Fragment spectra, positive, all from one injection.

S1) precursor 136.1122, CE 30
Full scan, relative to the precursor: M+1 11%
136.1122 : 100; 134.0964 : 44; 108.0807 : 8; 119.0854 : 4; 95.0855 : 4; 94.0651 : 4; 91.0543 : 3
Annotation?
The ion is C9H14N+. Retention time: 395 s.

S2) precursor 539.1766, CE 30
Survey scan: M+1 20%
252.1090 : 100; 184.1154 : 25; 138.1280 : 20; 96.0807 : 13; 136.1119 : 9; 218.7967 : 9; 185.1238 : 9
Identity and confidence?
Best ion formula, uncertain: C18H39N2O10S3+. Estimated probability 0.58. Retention time: 395 s.
Chance of each structure for C18H35NO10S3 [M+NH4]+: Glucocamelinin, C[S+]([O-])CCCCCCCCCCC(=NOS(=O)(=O)O)SC1OC(CO)C(O)C(O)C1O, p=0.43 | something else, p=0.57
Fragment ions: 96.0807 C6H10N+ | 136.1119 C9H14N+ | 138.1280 C9H16N+ | 184.1154 C10H18NS+ | 252.1090 C10H22NO2S2+

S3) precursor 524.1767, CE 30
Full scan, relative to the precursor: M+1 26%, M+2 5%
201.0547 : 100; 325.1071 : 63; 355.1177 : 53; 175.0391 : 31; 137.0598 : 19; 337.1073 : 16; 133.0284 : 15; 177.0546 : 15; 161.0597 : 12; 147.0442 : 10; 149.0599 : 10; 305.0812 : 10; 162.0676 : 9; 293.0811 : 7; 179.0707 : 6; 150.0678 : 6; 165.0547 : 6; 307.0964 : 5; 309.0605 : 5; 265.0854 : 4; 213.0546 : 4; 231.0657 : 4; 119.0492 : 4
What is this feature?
[M+NH4]+ of C24H26O12; best candidate, uncertain: Feruloylmalate(4-O-8)Coniferyl alcohol-2, COc1cc(C(O)C(CO)Oc2ccc(C=CC(=O)OC(CC(=O)O)C(=O)O)cc2OC)ccc1O. Estimated probability 0.61. Retention time: 396 s.
Chance of each structure for C24H26O12 [M+NH4]+: Feruloylmalate(4-O-8)Coniferyl alcohol-2, COc1cc(C(O)C(CO)Oc2ccc(C=CC(=O)OC(CC(=O)O)C(=O)O)cc2OC)ccc1O, p=0.61 | something else, p=0.39
Fragment ions: 119.0492 C8H7O+ | 133.0284 C8H5O2+ | 137.0598 C8H9O2+ | 147.0442 C9H7O2+ | 149.0599 C9H9O2+ | 161.0597 C10H9O2+ | 165.0547 C9H9O3+ | 175.0391 C10H7O3+ | 177.0546 C10H9O3+ | 179.0707 C10H11O3+ | 201.0547 C12H9O3+ | 213.0546 C13H9O3+ | 231.0657 C13H11O4+ | 265.0854 C17H13O3+ | 309.0605 C14H13O8+ | 325.1071 C19H17O5+ | 355.1177 C20H19O6+

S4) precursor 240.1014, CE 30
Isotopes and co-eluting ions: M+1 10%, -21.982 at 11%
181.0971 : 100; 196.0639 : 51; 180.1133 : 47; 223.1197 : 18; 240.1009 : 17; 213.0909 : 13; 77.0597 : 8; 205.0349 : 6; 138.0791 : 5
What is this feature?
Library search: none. No confident formula. Precursor loses HCN to 213.0909. Small ions: 77.0597 C3H9O2+. Retention time: 398 s.

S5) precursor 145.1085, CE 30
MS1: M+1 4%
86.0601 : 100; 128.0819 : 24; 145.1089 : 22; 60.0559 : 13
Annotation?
Likely 4-guanidinobutanamide, NC(=O)CCCN=C(N)N (C5H12N4O, [M+H]+). Estimated probability 0.82. Retention time: 398 s.
Chance of each structure for C5H12N4O [M+H]+: 4-guanidinobutanamide, NC(=O)CCCN=C(N)N, p=0.82 | something else, p=0.18
Fragment ions: 86.0601 C4H8NO+ | 128.0819 C5H10N3O+ | 145.1089 C5H13N4O+ (precursor)

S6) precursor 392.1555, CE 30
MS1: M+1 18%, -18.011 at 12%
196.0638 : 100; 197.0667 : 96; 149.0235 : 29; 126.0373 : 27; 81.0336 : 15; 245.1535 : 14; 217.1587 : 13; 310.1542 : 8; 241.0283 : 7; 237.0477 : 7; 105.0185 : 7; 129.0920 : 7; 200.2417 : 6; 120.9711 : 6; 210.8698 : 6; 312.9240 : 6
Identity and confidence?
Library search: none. No confident formula. Small ions: 105.0185 C3H5O4+, 81.0336 C5H5O+. Retention time: 399 s.

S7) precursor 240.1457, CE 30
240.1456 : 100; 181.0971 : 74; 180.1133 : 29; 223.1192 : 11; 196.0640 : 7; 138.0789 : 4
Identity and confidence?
Ion C10H18N5O2+, likely [M+H]+ of C10H17N5O2; structure open. Estimated probability 0.86. The spectrum may be mixed. Retention time: 400 s.
Fragment ions: 180.1133 C9H14N3O+ | 181.0971 C9H13N2O2+ | 223.1192 C10H15N4O2+ | 240.1456 C10H18N5O2+ (precursor)

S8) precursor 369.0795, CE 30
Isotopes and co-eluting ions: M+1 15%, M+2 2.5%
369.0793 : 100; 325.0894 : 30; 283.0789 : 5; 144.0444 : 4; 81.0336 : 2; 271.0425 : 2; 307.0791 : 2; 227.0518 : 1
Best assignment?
Ion C14H18NaO10+, likely [M+Na]+ of C14H18O10; structure open. Likely class: Organooxygen compounds. Estimated probability 0.83. Retention time: 400 s.
Chance of each structure for C14H18O10 [M+Na]+: O=C(O)CC(=O)OCC1OC(OCc2ccco2)C(O)C(O)C1O (in silico), p=0.17 | something else, p=0.83
Fragment ions: 81.0336 C5H5O+ | 271.0425 C9H12NaO8+ | 283.0789 C11H16NaO7+ | 307.0791 C13H16NaO7+ | 325.0894 C13H18NaO8+ | 369.0793 C14H18NaO10+ (precursor)

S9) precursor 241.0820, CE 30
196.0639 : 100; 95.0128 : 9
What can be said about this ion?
Ion C10H13N2O5+, likely [M+H]+ of C10H12N2O5; structure open. Much of the strong signal is not assigned to this ion. The spectrum may be mixed. Retention time: 400 s.

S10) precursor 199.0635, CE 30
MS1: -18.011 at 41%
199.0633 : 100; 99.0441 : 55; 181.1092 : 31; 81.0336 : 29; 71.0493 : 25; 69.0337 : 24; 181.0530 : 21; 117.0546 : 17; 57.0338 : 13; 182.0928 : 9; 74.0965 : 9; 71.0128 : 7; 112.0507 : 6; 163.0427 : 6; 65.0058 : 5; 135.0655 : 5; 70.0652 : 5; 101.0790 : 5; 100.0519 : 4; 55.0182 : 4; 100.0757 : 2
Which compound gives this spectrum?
Best ion formula, uncertain: C6H15O5S+. Estimated probability 0.67. Retention time: 400 s.
Chance of each structure for C6H14O5S [M+H]+: 5-methylsulfanyloxypentane-1,2,3,4-tetrol, CSOCC(O)C(O)C(O)CO, p=0.19 | CS(=O)CC(O)C(O)C(O)CO (in silico), p=0.11 | something else, p=0.70
Fragment ions: 55.0182 C3H3O+ | 57.0338 C3H5O+ | 65.0058 CH5OS+ | 69.0337 C4H5O+ | 71.0128 C3H3O2+ | 71.0493 C4H7O+ | 81.0336 C5H5O+ | 99.0441 C5H7O2+ | 117.0546 C5H9O3+ | 135.0655 C5H11O4+ | 163.0427 C6H11O3S+ | 181.0530 C6H13O4S+ | 199.0633 C6H15O5S+ (precursor)

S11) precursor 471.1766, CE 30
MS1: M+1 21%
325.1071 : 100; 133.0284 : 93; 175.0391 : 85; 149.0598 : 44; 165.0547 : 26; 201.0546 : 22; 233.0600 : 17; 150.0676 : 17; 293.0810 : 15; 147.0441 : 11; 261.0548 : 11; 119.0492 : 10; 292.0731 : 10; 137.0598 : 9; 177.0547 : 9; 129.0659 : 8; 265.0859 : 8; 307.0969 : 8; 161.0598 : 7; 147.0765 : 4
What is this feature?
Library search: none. Formula candidates: C24H27N2O8+, score 0.81. Top candidate: [M+H]+ of C24H26N2O8. Under C24H27N2O8+: peaks explained: 325.1071 C19H17O5+, 307.0969 C19H15O4+, 293.0810 C18H13O4+, 265.0859 C17H13O3+, 261.0548 C17H9O3+, 233.0600 C16H9O2+, 201.0546 C12H9O3+, 177.0547 C10H9O3+, 175.0391 C10H7O3+, 165.0547 C9H9O3+, 161.0598 C10H9O2+, 149.0598 C9H9O2+, 147.0765 C5H11N2O3+, 147.0441 C9H7O2+, 137.0598 C8H9O2+, 133.0284 C8H5O2+, 129.0659 C5H9N2O2+, 119.0492 C8H7O+. Retention time: 400 s.

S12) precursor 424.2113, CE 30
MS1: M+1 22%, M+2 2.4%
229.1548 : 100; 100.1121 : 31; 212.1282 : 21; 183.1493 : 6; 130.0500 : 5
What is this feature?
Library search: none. Formula candidates: C17H34N3O7S+, score 0.24. Small ions: 100.1121 C6H14N+. Retention time: 401 s.

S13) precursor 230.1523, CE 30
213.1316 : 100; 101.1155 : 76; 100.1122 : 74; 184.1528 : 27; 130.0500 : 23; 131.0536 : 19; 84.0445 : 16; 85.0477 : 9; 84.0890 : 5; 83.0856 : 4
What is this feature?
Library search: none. No confident formula. Small ions: 100.1122 C6H14N+, 84.0445 C4H6NO+. The spectrum may be mixed. Retention time: 401 s.

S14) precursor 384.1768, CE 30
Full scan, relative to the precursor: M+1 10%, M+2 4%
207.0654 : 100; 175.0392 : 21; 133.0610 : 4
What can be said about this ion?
Best ion formula, uncertain: C17H26N3O7+. Estimated probability 0.83. Retention time: 401 s.
Fragment ions: 133.0610 C4H9N2O3+ | 175.0392 C10H7O3+ | 207.0654 C11H11O4+

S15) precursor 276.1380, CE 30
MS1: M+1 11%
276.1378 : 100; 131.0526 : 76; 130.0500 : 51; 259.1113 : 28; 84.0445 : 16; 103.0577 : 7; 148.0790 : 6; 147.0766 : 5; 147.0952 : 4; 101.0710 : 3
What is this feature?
Best ion formula, uncertain: C11H22N3O3S+. Estimated probability 0.68. Retention time: 402 s.
Fragment ions: 84.0445 C4H6NO+ | 101.0710 C4H9N2O+ | 103.0577 C5H11S+ | 130.0500 C5H8NO3+ | 131.0526 C6H11OS+ | 147.0766 C5H11N2O3+ | 147.0952 C6H15N2S+ | 148.0790 C6H14NOS+ | 259.1113 C11H19N2O3S+ | 276.1378 C11H22N3O3S+ (precursor)

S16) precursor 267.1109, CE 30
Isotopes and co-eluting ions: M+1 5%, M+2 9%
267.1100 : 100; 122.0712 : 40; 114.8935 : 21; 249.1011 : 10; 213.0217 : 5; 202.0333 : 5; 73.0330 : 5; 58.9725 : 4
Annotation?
The ion is C11H20KN2O3+. This ion alone may not settle the call. Retention time: 403 s.

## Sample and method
Organism: Arabidopsis thaliana
Mass spectrometer: Thermo Q Exactive HF hybrid Orbitrap
Method: HILIC amide, positive mode
Material: plant tissue
Dataset: Arabidopsis Nit1 knockout metabolomics
